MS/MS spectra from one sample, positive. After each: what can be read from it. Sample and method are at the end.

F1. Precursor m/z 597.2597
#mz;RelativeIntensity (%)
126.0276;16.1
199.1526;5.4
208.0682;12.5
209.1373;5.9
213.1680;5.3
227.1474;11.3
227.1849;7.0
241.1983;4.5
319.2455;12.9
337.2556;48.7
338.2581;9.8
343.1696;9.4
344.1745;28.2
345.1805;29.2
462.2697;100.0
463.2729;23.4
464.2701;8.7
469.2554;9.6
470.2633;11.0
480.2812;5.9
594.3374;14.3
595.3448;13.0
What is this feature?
Tentative composition C27H46KN2O8S+. Retention 4.6 min.
Ranked candidates for C27H46N2O8S [M+K]+: CC(CCC(=O)NCCS(=O)(=O)O)C1CCC2C3C(O)CC4CC(OC(N)=O)CCC4(C)C3CC(O)C12C (in silico) 0.17; something else 0.83

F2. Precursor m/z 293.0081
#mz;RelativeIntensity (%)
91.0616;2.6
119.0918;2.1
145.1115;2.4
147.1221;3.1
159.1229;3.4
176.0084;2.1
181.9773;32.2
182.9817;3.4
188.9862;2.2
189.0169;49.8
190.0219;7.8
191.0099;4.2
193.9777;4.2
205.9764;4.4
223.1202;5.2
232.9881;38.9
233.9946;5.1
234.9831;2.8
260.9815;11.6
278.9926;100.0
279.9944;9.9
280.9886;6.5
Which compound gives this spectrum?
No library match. Candidate ion formulas, none certain: C8H9N2O8S+ 0.28. Mass differences fit CH4O to 260.9815, C2H4O2 to 232.9881. Retention 4.8 min.

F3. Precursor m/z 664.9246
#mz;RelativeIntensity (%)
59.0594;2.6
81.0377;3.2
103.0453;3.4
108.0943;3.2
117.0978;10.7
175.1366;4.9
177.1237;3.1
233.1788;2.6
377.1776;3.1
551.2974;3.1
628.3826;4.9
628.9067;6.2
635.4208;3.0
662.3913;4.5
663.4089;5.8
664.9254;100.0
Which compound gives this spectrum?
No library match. Formula: undetermined. Mass differences fit 2 H2O to 628.9067. Fragments with one fitting formula: 59.0594 C2H7N2+. Retention 7.5 min.

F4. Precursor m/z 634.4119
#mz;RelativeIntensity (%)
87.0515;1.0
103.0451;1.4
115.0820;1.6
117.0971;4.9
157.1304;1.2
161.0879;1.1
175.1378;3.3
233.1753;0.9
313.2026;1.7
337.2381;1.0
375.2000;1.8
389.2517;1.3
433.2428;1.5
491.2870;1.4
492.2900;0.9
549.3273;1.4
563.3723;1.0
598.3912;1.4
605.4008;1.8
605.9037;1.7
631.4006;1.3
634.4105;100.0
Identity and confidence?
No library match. Formula: undetermined. Mass differences fit 2 H2O to 598.3912. Retention 8.0 min.

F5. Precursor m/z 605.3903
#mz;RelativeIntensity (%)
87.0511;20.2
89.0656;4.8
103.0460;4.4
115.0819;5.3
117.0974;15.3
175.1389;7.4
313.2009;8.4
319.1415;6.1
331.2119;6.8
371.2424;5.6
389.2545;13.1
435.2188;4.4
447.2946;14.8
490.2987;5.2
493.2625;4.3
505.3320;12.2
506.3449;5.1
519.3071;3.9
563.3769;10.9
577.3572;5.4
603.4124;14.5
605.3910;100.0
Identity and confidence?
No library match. Formula: undetermined. Mass differences fit C2H4 to 577.3572, C2H2O to 563.3769. Retention 9.0 min.

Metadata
Source: Mus musculus
Acquired on: impact
Time: day 14 post-infection
Health: Chagas disease (infected)
Infection phase: post
Material: feces
Treatment: Trypanosoma cruzi infection (CL+Luc)
Extract: 50% methanol
Method: LC-MS C18 positive ESI, maXis Impact
Latitude and longitude as deposited: 32.84 N, 117.26 W
